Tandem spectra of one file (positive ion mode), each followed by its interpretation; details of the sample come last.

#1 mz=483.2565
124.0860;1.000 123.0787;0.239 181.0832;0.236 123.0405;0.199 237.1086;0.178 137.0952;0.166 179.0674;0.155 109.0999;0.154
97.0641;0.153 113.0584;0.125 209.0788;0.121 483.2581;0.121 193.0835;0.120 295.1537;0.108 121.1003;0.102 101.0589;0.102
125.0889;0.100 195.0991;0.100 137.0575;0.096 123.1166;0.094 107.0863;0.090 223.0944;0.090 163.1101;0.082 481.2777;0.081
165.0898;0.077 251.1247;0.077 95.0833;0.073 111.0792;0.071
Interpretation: Fragments with one fitting formula: 123.1166 C9H15+, 107.0863 C8H11+. Tentative formulas, best first: C23H40NaO9+ 0.14. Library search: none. Elutes at 11.2 min.

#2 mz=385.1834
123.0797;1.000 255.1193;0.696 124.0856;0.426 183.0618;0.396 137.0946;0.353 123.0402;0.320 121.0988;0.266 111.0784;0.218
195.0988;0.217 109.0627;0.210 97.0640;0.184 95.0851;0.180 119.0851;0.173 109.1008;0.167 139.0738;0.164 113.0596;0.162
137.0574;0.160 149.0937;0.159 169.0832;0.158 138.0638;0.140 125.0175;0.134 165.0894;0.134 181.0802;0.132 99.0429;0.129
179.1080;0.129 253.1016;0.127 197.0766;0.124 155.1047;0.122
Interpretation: Fragments with one fitting formula: 119.0851 C9H11+, 109.1008 C8H13+, 95.0851 C7H11+. Tentative formulas, best first: C17H30NaO8+ 0.15. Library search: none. Elutes at 11.3 min.

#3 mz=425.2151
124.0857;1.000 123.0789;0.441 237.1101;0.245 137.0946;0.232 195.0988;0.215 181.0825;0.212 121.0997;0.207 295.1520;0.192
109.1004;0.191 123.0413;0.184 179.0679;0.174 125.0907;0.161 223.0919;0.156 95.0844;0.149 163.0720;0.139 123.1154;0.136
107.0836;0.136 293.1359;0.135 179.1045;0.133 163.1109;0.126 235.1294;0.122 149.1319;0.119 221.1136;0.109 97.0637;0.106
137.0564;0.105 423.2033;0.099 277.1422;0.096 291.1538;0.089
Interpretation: Best ion formula, uncertain: C20H34NaO8+. This spectrum alone may not be enough to confirm it. (p = 0.66). Elutes at 11.4 min.
Peak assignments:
293.1359 C14H22NaO5+
277.1422 C14H22NaO4+
235.1294 C12H20NaO3+
221.1136 C11H18NaO3+
179.1045 C9H16NaO2+
163.1109 C11H15O+
163.0720 C8H12NaO2+
149.1319 C11H17+
137.0946 C7H14NaO+
109.1004 C8H13+
97.0637 C6H9O+
95.0844 C7H11+

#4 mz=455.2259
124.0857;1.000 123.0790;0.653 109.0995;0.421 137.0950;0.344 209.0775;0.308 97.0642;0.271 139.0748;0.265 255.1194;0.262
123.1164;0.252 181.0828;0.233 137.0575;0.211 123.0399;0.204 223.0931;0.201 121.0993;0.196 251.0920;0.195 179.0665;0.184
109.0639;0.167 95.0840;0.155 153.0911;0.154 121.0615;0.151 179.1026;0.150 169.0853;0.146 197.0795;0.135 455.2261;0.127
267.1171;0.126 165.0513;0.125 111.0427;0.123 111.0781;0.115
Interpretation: Fragments with one fitting formula: 123.1164 C9H15+. Tentative formulas, best first: C21H36NaO9+ 0.11. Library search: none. Elutes at 11.4 min.

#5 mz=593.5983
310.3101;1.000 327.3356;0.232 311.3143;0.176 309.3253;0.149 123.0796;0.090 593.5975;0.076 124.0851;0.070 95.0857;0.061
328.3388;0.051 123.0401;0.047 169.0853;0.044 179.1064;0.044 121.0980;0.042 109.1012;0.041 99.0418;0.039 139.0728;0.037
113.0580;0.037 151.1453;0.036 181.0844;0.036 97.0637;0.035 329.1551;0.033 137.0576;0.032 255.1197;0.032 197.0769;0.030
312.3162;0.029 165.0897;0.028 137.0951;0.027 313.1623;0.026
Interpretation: [M+H]+ of C38H76N2O2; probably CCCCCCCCCCCCCCCCCC(=O)NCCNC(=O)CCCCCCCCCCCCCCCCC or a near isomer. (p = 0.70). Elutes at 11.4 min.
Candidates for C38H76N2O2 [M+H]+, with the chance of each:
CCCCCCCCCCCCCCCCCC(=O)NCCNC(=O)CCCCCCCCCCCCCCCCC, p=70%
other, p=30%
Peak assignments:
593.5975 precursor
327.3356 C20H43N2O+
310.3101 C20H40NO+
309.3253 C20H41N2+
179.1064 C11H15O2+
109.1012 C8H13+
95.0857 C7H11+

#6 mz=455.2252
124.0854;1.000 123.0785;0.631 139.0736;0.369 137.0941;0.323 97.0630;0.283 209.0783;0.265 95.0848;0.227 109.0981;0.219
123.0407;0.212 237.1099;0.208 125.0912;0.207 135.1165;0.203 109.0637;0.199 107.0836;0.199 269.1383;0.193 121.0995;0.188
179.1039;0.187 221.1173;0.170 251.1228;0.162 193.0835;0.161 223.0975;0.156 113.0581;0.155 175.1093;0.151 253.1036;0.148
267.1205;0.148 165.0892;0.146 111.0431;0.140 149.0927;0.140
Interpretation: Fragments with one fitting formula: 135.1165 C10H15+. Tentative formulas, best first: C21H36NaO9+ 0.14. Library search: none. Elutes at 11.4 min.

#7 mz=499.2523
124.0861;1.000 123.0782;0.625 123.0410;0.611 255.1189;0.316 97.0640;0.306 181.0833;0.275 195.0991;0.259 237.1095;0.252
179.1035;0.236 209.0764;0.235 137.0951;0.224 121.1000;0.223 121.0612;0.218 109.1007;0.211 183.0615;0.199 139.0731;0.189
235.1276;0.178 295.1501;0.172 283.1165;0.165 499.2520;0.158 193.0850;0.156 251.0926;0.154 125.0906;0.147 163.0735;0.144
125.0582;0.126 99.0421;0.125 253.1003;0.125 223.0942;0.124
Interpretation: Best ion formula, uncertain: C23H40NaO10+. (p = 0.56). Elutes at 11.5 min.
Peak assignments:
499.2520 precursor
251.0926 C13H15O5+
179.1035 C9H16NaO2+
163.0735 C8H12NaO2+
137.0951 C9H13O+
125.0582 C5H10NaO2+
121.0612 C6H10NaO+
109.1007 C8H13+
99.0421 C3H8NaO2+
97.0640 C6H9O+

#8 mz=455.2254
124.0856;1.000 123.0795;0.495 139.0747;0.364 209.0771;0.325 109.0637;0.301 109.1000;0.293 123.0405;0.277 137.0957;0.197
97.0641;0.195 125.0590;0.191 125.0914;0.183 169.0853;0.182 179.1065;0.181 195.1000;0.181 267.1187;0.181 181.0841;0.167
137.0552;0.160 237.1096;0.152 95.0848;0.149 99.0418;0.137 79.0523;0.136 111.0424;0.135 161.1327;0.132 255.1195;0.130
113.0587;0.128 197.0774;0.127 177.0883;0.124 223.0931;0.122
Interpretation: Fragments with one fitting formula: 161.1327 C12H17+. Tentative formulas, best first: C21H36NaO9+ 0.13. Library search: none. Elutes at 11.5 min.

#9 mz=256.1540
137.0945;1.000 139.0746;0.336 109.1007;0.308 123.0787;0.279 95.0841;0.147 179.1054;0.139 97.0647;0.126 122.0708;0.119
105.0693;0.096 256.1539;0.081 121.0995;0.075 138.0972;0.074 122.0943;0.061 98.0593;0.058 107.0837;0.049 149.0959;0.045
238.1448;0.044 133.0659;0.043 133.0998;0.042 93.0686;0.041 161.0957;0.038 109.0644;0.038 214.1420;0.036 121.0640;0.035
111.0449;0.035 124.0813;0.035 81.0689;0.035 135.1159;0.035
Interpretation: Best ion formula, uncertain: C13H22NO4+. This spectrum alone may not be enough to confirm it. Some main peaks are unassigned, so the spectrum may be mixed. Elutes at 11.5 min.

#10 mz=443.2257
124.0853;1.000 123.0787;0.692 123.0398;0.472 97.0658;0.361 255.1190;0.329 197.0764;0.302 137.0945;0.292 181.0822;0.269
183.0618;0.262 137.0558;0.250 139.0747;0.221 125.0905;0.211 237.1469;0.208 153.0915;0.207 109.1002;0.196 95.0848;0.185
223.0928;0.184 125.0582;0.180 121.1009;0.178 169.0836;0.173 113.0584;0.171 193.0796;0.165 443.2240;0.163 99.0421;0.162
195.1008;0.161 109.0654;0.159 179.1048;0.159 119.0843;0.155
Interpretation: Fragments with one fitting formula: 109.0654 C7H9O+, 97.0658 C6H9O+. No formula scored well. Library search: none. Elutes at 11.5 min.

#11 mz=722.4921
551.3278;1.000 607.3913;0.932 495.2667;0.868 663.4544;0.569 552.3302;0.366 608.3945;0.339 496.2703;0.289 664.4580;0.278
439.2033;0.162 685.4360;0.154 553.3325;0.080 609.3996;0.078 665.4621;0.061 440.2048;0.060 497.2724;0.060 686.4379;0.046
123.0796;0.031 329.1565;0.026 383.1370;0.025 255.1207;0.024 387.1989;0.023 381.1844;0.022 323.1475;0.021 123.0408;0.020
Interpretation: No formula scored well. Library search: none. Elutes at 11.6 min.

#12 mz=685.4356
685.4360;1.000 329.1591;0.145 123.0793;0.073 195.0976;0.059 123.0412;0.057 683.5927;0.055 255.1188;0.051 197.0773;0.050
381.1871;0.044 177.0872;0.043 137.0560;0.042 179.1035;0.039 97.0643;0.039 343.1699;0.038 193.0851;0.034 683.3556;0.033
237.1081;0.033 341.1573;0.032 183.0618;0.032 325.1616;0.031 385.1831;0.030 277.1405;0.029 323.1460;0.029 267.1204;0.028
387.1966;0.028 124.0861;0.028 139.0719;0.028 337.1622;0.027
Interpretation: Composition C42H63NaO4P+; not identified further. Another ion of the same compound would help confirm this. Elutes at 11.6 min.

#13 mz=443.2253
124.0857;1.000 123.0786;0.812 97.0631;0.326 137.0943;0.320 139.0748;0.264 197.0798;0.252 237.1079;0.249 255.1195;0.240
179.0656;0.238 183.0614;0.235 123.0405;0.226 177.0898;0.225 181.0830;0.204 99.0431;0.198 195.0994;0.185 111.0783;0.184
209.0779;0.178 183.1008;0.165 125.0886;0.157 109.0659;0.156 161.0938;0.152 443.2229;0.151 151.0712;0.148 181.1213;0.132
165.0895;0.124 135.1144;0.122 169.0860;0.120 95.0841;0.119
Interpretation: Fragments with one fitting formula: 109.0659 C7H9O+. Tentative formulas, best first: C20H36NaO9+ 0.11. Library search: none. Elutes at 11.6 min.

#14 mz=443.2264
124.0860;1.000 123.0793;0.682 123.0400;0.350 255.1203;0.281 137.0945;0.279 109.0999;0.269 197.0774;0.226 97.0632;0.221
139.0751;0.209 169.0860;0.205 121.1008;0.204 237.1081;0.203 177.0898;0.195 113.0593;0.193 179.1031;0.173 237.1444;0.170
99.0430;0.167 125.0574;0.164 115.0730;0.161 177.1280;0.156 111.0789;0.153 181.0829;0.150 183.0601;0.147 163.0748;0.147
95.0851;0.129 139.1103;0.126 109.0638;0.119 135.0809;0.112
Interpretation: Fragments with one fitting formula: 135.0809 C9H11O+, 95.0851 C7H11+. No formula scored well. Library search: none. Elutes at 11.6 min.

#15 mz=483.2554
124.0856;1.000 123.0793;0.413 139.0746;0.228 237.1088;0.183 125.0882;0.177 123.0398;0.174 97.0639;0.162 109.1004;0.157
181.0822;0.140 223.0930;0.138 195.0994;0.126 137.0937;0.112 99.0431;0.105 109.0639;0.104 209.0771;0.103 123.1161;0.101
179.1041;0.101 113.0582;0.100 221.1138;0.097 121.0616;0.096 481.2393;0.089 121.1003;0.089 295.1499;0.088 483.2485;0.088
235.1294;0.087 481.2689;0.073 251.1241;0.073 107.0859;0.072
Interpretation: Fragments with one fitting formula: 107.0859 C8H11+. Tentative formulas, best first: C23H40NaO9+ 0.11. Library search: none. Elutes at 11.7 min.

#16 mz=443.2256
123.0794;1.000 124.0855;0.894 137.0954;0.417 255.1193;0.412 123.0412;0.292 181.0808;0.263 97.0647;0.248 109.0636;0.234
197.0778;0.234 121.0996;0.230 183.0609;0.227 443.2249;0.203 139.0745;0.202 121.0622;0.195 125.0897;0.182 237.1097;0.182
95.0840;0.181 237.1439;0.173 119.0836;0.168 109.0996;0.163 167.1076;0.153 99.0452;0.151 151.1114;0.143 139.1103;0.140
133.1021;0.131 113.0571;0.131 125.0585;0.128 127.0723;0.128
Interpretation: Fragments with one fitting formula: 167.1076 C10H15O2+, 133.1021 C10H13+. No formula scored well. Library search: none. Elutes at 11.7 min.

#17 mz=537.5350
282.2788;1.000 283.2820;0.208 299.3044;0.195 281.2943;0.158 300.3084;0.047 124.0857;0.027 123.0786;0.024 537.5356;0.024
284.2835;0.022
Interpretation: [M+H]+ of C34H68N2O2; a weak lead is N-[2-(hexadecanoylamino)ethyl]hexadecanamide, CCCCCCCCCCCCCCCC(=O)NCCNC(=O)CCCCCCCCCCCCCCC or something close to it. Class: Fatty Acyls. (p = 0.68). Elutes at 11.8 min.
Candidates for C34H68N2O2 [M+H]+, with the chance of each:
N-[2-(hexadecanoylamino)ethyl]hexadecanamide, CCCCCCCCCCCCCCCC(=O)NCCNC(=O)CCCCCCCCCCCCCCC, p=68%
other, p=32%
Peak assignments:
537.5356 precursor
299.3044 C18H39N2O+
282.2788 C18H36NO+
281.2943 C18H37N2+

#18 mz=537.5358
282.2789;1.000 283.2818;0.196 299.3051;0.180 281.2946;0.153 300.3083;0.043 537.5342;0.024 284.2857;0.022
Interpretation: [M+H]+ of C34H68N2O2; a weak lead is N-[2-(hexadecanoylamino)ethyl]hexadecanamide, CCCCCCCCCCCCCCCC(=O)NCCNC(=O)CCCCCCCCCCCCCCC or something close to it. (p = 0.68). Elutes at 11.8 min.
Candidates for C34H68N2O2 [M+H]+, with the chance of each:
N-[2-(hexadecanoylamino)ethyl]hexadecanamide, CCCCCCCCCCCCCCCC(=O)NCCNC(=O)CCCCCCCCCCCCCCC, p=68%
other, p=32%
Peak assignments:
537.5342 precursor
299.3051 C18H39N2O+
282.2789 C18H36NO+
281.2946 C18H37N2+

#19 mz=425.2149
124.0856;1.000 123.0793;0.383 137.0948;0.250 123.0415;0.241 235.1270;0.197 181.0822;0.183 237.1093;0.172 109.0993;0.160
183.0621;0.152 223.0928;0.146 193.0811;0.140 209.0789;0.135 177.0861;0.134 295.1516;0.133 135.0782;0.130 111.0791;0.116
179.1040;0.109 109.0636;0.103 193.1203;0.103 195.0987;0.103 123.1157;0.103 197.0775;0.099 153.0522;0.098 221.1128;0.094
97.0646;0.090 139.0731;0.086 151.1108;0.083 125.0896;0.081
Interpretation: Best ion formula, uncertain: C20H34NaO8+. This spectrum alone may not be enough to confirm it. (p = 0.66). Elutes at 11.9 min.
Peak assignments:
193.1203 C10H18NaO2+
179.1040 C9H16NaO2+
153.0522 C6H10NaO3+
151.1108 C10H15O+
137.0948 C9H13O+
135.0782 C7H12NaO+
123.1157 C9H15+
111.0791 C5H12NaO+
109.0636 C7H9O+
97.0646 C6H9O+

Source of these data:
MS platform: maXis
Method: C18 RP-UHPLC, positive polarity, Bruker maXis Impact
Extract: ethanol
Run type: standard
Material: standard mix
Project: CIAO C18-LC-MS/MS Positive Polarity
Accession: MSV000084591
